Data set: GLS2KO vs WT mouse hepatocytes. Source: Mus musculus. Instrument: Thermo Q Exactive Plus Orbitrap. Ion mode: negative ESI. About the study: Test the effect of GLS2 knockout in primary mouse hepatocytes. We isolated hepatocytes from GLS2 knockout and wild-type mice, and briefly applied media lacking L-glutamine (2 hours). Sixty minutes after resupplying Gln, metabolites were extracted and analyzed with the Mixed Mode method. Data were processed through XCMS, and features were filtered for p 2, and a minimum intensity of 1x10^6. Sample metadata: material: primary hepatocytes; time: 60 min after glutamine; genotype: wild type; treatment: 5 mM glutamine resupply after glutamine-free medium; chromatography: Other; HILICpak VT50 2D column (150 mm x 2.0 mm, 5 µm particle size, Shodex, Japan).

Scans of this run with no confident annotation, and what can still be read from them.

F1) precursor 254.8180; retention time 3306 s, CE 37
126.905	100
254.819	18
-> Likely inorganic or metal-containing ion. (p = 0.65)

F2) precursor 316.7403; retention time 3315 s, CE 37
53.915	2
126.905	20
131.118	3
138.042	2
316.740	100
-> Likely inorganic or metal-containing ion. (p = 0.65)

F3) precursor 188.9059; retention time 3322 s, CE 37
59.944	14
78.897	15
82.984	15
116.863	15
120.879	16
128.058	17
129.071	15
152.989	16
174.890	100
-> Likely inorganic or metal-containing ion. (p = 0.65)
